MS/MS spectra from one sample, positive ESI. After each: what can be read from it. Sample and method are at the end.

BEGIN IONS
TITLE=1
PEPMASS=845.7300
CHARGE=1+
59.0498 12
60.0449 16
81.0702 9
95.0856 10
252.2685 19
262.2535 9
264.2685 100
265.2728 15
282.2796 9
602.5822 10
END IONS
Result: Fragments with one fitting formula: 95.0856 C7H11+, 81.0702 C6H9+, 60.0449 C2H6NO+, 59.0498 C3H7O+. RT 359 s.

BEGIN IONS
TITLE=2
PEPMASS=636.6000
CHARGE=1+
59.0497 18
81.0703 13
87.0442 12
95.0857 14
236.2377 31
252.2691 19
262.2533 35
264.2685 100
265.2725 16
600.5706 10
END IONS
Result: Fragments with one fitting formula: 95.0857 C7H11+, 87.0442 C4H7O2+, 81.0703 C6H9+, 59.0497 C3H7O+. RT 373 s.

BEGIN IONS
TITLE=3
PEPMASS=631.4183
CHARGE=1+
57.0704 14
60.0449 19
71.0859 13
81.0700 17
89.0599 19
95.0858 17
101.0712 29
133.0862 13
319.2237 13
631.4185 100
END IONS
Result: Fragments with one fitting formula: 133.0862 C6H13O3+, 101.0712 C4H9N2O+, 95.0858 C7H11+, 89.0599 C4H9O2+, 81.0700 C6H9+, 71.0859 C5H11+, 60.0449 C2H6NO+, 57.0704 C4H9+. Possible markers: 133.0862 (polyethylene glycol unit), 89.0599 (polyethylene glycol unit). Formula candidates: C32H59N2O10+, score 0.11. RT 312 s.

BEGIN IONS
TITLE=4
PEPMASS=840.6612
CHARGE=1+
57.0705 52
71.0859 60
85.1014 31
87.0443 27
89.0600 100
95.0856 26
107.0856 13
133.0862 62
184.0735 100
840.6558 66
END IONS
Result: Fragments with one fitting formula: 133.0862 C6H13O3+, 107.0856 C8H11+, 95.0856 C7H11+, 89.0600 C4H9O2+, 87.0443 C4H7O2+, 85.1014 C6H13+, 71.0859 C5H11+, 57.0705 C4H9+. Possible markers: 133.0862 (polyethylene glycol unit), 89.0600 (polyethylene glycol unit). RT 321 s.

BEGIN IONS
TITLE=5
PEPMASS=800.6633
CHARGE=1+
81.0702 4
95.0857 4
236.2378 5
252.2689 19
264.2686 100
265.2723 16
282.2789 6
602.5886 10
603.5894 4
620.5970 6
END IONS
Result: Tentative composition C46H90NO9+. RT 364 s.
Peak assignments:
- 81.0702 C6H9+
- 95.0857 C7H11+
- 236.2378 C16H30N+
- 252.2689 C17H34N+
- 264.2686 C18H34N+
- 282.2789 C18H36NO+
- 602.5886 C40H76NO2+
- 620.5970 C40H78NO3+

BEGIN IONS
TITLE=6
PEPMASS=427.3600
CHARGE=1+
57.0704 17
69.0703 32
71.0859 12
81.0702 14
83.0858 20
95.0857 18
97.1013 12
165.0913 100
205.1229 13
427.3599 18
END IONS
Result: Likely formula C29H46O2 ([M+H]+, ion C29H47O2+). RT 312 s.
Peak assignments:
- 57.0704 C4H9+
- 69.0703 C5H9+
- 71.0859 C5H11+
- 81.0702 C6H9+
- 83.0858 C6H11+
- 95.0857 C7H11+
- 97.1013 C7H13+
- 165.0913 C10H13O2+
- 205.1229 C13H17O2+
- 427.3599 C29H47O2+ (precursor)
Structure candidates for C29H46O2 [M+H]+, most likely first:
- CC(C)=CCCC(C)=CCCC(C)CCCC1(C)CCc2c(C)c(O)c(C)c(C)c2O1 0.44
- none of these 0.56

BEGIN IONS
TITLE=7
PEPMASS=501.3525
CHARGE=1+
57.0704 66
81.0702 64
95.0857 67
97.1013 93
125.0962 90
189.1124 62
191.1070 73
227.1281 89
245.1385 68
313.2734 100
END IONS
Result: Fragments with one fitting formula: 97.1013 C7H13+, 95.0857 C7H11+, 81.0702 C6H9+, 57.0704 C4H9+. Formula candidates: C26H49N2O7+, score 0.14. RT 319 s.

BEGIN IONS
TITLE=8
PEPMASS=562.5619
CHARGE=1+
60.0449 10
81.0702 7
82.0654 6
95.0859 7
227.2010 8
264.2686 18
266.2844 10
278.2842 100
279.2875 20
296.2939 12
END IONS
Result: Fragments with one fitting formula: 95.0859 C7H11+, 82.0654 C5H8N+, 81.0702 C6H9+, 60.0449 C2H6NO+. RT 369 s.

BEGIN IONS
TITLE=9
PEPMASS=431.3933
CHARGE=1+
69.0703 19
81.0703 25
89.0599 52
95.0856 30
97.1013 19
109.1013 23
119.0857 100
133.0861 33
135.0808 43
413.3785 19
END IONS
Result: Fragments with one fitting formula: 135.0808 C9H11O+, 133.0861 C6H13O3+, 119.0857 C9H11+, 109.1013 C8H13+, 97.1013 C7H13+, 95.0856 C7H11+, 89.0599 C4H9O2+, 81.0703 C6H9+, 69.0703 C5H9+. Possible markers: 133.0861 (polyethylene glycol unit), 89.0599 (polyethylene glycol unit). RT 332 s.

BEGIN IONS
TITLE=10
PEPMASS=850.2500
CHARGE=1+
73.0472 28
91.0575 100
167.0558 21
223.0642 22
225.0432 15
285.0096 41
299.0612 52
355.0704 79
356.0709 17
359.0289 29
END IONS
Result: Reads as siloxane background ion. RT 379 s.

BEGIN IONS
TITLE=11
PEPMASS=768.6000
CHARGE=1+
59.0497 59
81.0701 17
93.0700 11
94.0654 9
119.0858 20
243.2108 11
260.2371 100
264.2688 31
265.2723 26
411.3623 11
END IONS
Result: A weak lead: HexCer 38:3;O3, C44H81NO9, [M+H]+. A better scan would help confirm this. RT 378 s.
Peak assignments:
- 59.0497 C3H7O+
- 81.0701 C6H9+
- 93.0700 C7H9+
- 94.0654 C6H8N+
- 119.0858 C9H11+
- 243.2108 C18H27+
- 260.2371 C18H30N+
- 264.2688 C18H34N+
- 411.3623 C29H47O+

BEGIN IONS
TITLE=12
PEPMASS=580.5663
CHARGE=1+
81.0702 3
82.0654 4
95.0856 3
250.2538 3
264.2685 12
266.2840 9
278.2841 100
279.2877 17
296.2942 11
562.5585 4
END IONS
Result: A weak lead: Cer 37:1;O2, C37H73NO3, [M+H]+. RT 365 s.
Peak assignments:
- 82.0654 C5H8N+
- 264.2685 C18H34N+
- 266.2840 C18H36N+
- 278.2841 C19H36N+
- 296.2942 C19H38NO+
- 562.5585 C37H72NO2+ (H2O lost)

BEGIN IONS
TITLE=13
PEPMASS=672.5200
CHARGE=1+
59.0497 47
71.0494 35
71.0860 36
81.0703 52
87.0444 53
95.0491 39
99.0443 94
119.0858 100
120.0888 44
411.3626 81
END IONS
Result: Tentative composition C39H71NNaO6+. This ion alone may not settle the call. RT 358 s.
Peak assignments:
- 59.0497 C3H7O+
- 71.0494 C4H7O+
- 71.0860 C5H11+
- 81.0703 C6H9+
- 87.0444 C4H7O2+
- 95.0491 C6H7O+
- 99.0443 C5H7O2+
- 119.0858 C9H11+
- 411.3626 C29H47O+

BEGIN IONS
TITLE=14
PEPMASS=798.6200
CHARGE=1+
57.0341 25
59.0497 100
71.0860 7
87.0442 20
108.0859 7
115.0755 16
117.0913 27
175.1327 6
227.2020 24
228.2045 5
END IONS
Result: Fragments with one fitting formula: 117.0913 C6H13O2+, 115.0755 C6H11O2+, 87.0442 C4H7O2+, 71.0860 C5H11+, 59.0497 C3H7O+, 57.0341 C3H5O+. RT 379 s.

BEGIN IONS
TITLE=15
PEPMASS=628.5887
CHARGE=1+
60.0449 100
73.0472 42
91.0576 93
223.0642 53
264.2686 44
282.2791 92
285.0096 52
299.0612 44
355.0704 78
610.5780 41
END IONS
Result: Likely formula C38H77NO5 ([M+H]+, ion C38H78NO5+). RT 331 s.

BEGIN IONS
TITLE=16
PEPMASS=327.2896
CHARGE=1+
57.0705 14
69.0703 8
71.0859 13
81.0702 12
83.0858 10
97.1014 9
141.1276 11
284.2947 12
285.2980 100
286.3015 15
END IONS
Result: Composition C20H39O3+; not identified further. A better scan would help confirm this. Some main peaks are unassigned, so the spectrum may be mixed. RT 322 s.

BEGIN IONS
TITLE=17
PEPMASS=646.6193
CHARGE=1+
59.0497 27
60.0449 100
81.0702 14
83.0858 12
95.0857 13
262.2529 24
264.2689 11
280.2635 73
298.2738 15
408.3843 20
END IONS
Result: Fragments with one fitting formula: 95.0857 C7H11+, 83.0858 C6H11+, 81.0702 C6H9+, 60.0449 C2H6NO+, 59.0497 C3H7O+. RT 365 s.

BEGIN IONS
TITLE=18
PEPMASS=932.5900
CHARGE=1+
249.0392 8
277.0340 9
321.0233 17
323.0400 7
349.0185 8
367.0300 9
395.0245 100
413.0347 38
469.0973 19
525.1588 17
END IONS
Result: Not annotated. RT 360 s.

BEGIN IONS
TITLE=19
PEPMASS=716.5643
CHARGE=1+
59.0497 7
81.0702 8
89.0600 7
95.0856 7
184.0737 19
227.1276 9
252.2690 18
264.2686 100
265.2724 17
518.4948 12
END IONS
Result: Probably HexCer 34:1;O3, C40H77NO9, as [M+H]+. RT 333 s.
Peak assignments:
- 59.0497 C3H7O+
- 81.0702 C6H9+
- 95.0856 C7H11+
- 184.0737 C9H12O4+•
- 227.1276 C12H19O4+
- 252.2690 C17H34N+
- 264.2686 C18H34N+
- 518.4948 C34H64NO2+

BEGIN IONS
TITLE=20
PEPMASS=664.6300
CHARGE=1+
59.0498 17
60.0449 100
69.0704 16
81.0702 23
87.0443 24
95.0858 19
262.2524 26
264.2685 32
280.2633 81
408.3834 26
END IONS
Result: Fragments with one fitting formula: 95.0858 C7H11+, 87.0443 C4H7O2+, 81.0702 C6H9+, 69.0704 C5H9+, 60.0449 C2H6NO+, 59.0498 C3H7O+. RT 368 s.

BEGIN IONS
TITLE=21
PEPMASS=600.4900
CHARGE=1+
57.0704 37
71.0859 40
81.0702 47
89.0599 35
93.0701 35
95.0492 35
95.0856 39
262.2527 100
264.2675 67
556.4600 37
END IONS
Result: Fragments with one fitting formula: 95.0856 C7H11+, 93.0701 C7H9+, 89.0599 C4H9O2+, 81.0702 C6H9+, 71.0859 C5H11+, 57.0704 C4H9+. Possible markers: 89.0599 (polyethylene glycol unit). RT 350 s.

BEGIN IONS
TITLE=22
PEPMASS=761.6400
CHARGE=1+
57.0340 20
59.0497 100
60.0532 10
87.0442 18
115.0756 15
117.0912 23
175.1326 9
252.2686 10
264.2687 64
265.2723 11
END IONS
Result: Fragments with one fitting formula: 117.0912 C6H13O2+, 115.0756 C6H11O2+, 87.0442 C4H7O2+, 59.0497 C3H7O+, 57.0340 C3H5O+. RT 366 s.

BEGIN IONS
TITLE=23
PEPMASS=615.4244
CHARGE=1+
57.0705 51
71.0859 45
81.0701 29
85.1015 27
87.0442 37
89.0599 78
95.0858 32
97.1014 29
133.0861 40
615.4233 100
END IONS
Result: Likely formula C35H60O7 ([M+Na]+, ion C35H60NaO7+). A better scan would help confirm this. RT 328 s.
Peak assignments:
- 57.0705 C4H9+
- 71.0859 C5H11+
- 81.0701 C6H9+
- 85.1015 C6H13+
- 87.0442 C4H7O2+
- 95.0858 C7H11+
- 97.1014 C7H13+
- 615.4233 C35H60NaO7+ (precursor)

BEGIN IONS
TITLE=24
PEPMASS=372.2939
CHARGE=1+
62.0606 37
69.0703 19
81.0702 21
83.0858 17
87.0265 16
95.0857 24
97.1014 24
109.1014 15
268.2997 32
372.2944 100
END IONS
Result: Likely formula C21H41NO2S ([M+H]+, ion C21H42NO2S+). Class: Carboxylic acids and derivatives. RT 318 s.
Peak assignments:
- 62.0606 C2H8NO+
- 69.0703 C5H9+
- 81.0702 C6H9+
- 83.0858 C6H11+
- 87.0265 C4H7S+
- 95.0857 C7H11+
- 97.1014 C7H13+
- 109.1014 C8H13+
- 268.2997 C18H38N+
- 372.2944 C21H42NO2S+ (precursor)
Structure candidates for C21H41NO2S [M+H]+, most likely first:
- CCCCCCCCCCCCCCCCCC1NC(C(=O)O)CS1 (in silico) 0.20
- none of these 0.80

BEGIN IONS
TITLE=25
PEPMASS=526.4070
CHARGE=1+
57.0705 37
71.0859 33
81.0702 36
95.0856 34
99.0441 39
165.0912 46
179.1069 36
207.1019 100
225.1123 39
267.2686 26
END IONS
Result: Fragments with one fitting formula: 95.0856 C7H11+, 81.0702 C6H9+, 71.0859 C5H11+, 57.0705 C4H9+. RT 359 s.

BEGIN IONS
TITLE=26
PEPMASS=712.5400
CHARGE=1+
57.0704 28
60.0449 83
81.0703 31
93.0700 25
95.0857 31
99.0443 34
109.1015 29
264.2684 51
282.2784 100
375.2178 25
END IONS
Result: Fragments with one fitting formula: 109.1015 C8H13+, 99.0443 C5H7O2+, 95.0857 C7H11+, 93.0700 C7H9+, 81.0703 C6H9+, 60.0449 C2H6NO+, 57.0704 C4H9+. Formula candidates: C40H74NO9+, score 0.21. RT 363 s.

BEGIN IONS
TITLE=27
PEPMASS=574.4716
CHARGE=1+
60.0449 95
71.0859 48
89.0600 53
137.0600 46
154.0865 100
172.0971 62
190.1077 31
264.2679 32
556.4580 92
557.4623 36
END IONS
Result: Fragments with one fitting formula: 154.0865 C8H12NO2+, 89.0600 C4H9O2+, 71.0859 C5H11+, 60.0449 C2H6NO+. Possible markers: 89.0600 (polyethylene glycol unit). RT 333 s.

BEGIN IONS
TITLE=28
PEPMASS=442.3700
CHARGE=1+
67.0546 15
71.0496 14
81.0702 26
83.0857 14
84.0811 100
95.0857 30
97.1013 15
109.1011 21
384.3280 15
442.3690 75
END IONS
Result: Likely formula C29H47NO2 ([M+H]+, ion C29H48NO2+). A better scan would help confirm this. RT 375 s.
Peak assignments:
- 67.0546 C5H7+
- 71.0496 C4H7O+
- 81.0702 C6H9+
- 83.0857 C6H11+
- 84.0811 C5H10N+
- 95.0857 C7H11+
- 97.1013 C7H13+
- 109.1011 C8H13+
- 384.3280 C26H42NO+ (C3H6O lost)
- 442.3690 C29H48NO2+ (precursor)
Structure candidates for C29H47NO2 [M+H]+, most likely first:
- COC1CCC2(C)C(CCC3C4CCC5(CC(C)=C4CC32)OC2CC(C)CNC2C5C)C1 0.12
- CC(CC1CCCCN(C)C1=O)C1CCC2C3CC=C4CC(O)CCC4(C)C3CCC12C 0.08
- CCN1CCCC(CC(C)C2CCC3C4CC=C5CC(O)CCC5(C)C4CCC23C)C1=O 0.05
- CC1=C2CC3C(CCC4CC(C)CCC43C)C2CCC2(C1)OC1CC(C)CN(O)C1C2C 0.03
- none of these 0.72

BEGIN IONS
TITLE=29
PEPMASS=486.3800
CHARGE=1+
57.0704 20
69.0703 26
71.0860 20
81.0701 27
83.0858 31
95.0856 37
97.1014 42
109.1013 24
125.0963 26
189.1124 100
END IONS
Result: Tentative composition C27H52NO6+. RT 300 s.
Peak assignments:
- 57.0704 C4H9+
- 69.0703 C5H9+
- 71.0860 C5H11+
- 81.0701 C6H9+
- 83.0858 C6H11+
- 95.0856 C7H11+
- 97.1014 C7H13+
- 109.1013 C8H13+
- 125.0963 C8H13O+
- 189.1124 C9H17O4+

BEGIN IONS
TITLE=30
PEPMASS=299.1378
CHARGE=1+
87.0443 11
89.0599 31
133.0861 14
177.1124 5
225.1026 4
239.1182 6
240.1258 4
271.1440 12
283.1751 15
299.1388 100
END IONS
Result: Tentative composition C17H19N2O3+. RT 337 s.
Peak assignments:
- 87.0443 C4H7O2+
- 225.1026 C14H13N2O+ (C3H6O2 lost)
- 239.1182 C15H15N2O+ (C2H4O2 lost)
- 240.1258 C15H16N2O+•
- 271.1440 C16H19N2O2+ (CO lost)
- 299.1388 C17H19N2O3+ (precursor)

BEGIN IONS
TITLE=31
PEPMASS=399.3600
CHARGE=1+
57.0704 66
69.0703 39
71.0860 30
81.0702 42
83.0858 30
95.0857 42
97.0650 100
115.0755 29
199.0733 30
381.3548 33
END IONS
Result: Likely formula C28H46O ([M+H]+, ion C28H47O+). RT 322 s.
Peak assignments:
- 57.0704 C4H9+
- 69.0703 C5H9+
- 71.0860 C5H11+
- 81.0702 C6H9+
- 83.0858 C6H11+
- 95.0857 C7H11+
- 97.0650 C6H9O+
Structure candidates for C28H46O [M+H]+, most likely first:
- ergosta-5,7-dien-3betabeta-ol, CC(C)C(C)CCC(C)C1CCC2C3=CC=C4CC(O)CCC4(C)C3CCC21C 0.11
- 22-Dihydroergocalciferol, C=C1CCC(O)CC1=CC=C1CCCC2(C)C1CCC2C(C)CCC(C)C(C)C 0.05
- none of these 0.84

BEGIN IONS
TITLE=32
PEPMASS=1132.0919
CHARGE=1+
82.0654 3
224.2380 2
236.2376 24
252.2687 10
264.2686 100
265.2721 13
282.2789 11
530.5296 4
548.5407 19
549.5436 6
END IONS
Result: Tentative composition C72H143N2O6+. RT 340 s.
Peak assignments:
- 236.2376 C16H30N+
- 252.2687 C17H34N+
- 264.2686 C18H34N+
- 282.2789 C18H36NO+

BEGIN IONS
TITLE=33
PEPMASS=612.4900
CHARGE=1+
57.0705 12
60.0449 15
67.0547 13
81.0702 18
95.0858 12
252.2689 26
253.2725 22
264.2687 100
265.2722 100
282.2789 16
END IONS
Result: Fragments with one fitting formula: 95.0858 C7H11+, 81.0702 C6H9+, 67.0547 C5H7+, 60.0449 C2H6NO+, 57.0705 C4H9+. RT 371 s.

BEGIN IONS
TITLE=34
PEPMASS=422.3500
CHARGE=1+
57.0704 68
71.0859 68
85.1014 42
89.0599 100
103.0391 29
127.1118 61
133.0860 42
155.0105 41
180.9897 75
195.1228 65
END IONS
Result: Likely formula C22H44O6 ([M+NH4]+, ion C22H48NO6+). RT 305 s.
Peak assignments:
- 57.0704 C4H9+
- 71.0859 C5H11+
- 85.1014 C6H13+
- 103.0391 C4H7O3+
- 127.1118 C8H15O+
- 195.1228 C8H19O5+

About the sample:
Source: Homo sapiens
MS platform: Q Exactive
Extract: ethanol-water (9:1)
Method: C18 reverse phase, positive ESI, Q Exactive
Material: feces
Time: day 7
Keywords: SEED, untargeted metabolomics, fecal
